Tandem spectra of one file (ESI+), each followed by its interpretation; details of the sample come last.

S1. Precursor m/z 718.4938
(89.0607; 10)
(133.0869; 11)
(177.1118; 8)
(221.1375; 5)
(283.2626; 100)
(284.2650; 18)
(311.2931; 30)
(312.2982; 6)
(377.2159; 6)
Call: Fragments with one fitting formula: 133.0869 C6H13O3+, 89.0607 C4H9O2+. No confident formula. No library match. Eluted at 7.2 min.

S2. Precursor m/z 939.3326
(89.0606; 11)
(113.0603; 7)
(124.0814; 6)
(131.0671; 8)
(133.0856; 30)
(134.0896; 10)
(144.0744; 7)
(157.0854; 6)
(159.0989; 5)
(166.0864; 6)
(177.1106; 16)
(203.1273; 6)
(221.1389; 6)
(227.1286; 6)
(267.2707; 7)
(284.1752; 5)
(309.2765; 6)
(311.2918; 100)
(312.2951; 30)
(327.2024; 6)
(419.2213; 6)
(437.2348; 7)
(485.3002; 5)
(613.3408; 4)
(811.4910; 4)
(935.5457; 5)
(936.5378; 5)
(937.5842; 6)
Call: Fragments with one fitting formula: 113.0603 C6H9O2+, 89.0606 C4H9O2+. No confident formula. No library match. Eluted at 7.1 min.

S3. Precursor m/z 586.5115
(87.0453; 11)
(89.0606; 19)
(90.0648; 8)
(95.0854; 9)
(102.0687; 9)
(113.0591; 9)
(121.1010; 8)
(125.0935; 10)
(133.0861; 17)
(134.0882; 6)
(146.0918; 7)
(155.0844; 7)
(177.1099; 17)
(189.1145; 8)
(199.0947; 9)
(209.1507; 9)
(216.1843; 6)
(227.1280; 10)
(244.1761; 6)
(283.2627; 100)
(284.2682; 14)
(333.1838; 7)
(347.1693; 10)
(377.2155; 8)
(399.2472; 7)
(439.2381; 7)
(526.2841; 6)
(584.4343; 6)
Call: Fragments with one fitting formula: 146.0918 C5H12N3O2+, 121.1010 C9H13+, 95.0854 C7H11+, 89.0606 C4H9O2+. Commonly read as 89.0606 (polyethylene glycol unit), though other structures fit. No confident formula. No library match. Eluted at 6.6 min.

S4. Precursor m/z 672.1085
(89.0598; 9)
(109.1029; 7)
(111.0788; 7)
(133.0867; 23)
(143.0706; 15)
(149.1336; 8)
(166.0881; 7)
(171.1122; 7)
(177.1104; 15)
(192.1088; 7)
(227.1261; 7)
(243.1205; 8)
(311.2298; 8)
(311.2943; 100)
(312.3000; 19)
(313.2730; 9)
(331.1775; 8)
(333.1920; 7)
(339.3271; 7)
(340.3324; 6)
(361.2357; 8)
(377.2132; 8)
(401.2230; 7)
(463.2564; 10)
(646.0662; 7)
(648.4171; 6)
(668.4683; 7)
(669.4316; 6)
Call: Fragments with one fitting formula: 149.1336 C11H17+, 133.0867 C6H13O3+, 89.0598 C4H9O2+. Commonly read as 133.0867 (polyethylene glycol unit), though other structures fit. No confident formula. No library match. Eluted at 7.5 min.

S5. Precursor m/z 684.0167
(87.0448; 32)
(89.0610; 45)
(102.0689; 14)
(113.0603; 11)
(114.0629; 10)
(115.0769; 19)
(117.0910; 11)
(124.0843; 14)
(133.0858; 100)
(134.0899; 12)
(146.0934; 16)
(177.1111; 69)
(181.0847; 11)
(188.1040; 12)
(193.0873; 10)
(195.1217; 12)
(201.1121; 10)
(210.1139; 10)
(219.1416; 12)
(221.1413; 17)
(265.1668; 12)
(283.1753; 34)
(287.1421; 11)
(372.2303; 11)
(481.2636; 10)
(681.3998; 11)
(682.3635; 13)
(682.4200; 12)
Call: Fragments with one fitting formula: 113.0603 C6H9O2+, 87.0448 C4H7O2+. No confident formula. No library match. Eluted at 4.4 min.

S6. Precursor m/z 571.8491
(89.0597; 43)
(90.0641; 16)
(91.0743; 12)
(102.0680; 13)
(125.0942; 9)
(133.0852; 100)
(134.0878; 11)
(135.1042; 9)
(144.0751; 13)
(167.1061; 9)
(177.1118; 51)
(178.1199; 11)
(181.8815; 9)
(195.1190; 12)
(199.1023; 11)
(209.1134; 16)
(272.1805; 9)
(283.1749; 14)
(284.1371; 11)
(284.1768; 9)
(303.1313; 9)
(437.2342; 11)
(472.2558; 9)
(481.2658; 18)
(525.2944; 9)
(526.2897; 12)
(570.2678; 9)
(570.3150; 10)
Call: Fragments with one fitting formula: 91.0743 C4H11O2+, 89.0597 C4H9O2+. Commonly read as 89.0597 (polyethylene glycol unit), though other structures fit. No confident formula. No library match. Eluted at 4.4 min.

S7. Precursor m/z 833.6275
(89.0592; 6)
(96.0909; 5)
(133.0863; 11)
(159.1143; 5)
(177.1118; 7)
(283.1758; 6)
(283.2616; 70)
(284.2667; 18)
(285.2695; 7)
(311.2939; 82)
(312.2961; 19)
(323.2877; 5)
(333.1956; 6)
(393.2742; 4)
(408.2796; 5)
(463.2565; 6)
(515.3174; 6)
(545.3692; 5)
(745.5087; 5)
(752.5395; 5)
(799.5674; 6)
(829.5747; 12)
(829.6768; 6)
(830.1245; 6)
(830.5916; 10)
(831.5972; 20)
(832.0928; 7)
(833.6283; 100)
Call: Fragments with one fitting formula: 133.0863 C6H13O3+, 89.0592 C4H9O2+. No confident formula. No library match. Eluted at 9.4 min.

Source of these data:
Source: Homo sapiens
Acquired on: maXis
Study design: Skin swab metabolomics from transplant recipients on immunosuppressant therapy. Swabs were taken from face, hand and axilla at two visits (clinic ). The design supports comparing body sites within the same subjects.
This injection: method: reverse phase C18, ESI positive, maXis Impact HD; material: hand skin swab; time: clinic visit; clinical group: transplant recipients, chronic illness; side: Right; extract: methanol 100%; treatment: immunosuppressant therapy after organ transplant
Project: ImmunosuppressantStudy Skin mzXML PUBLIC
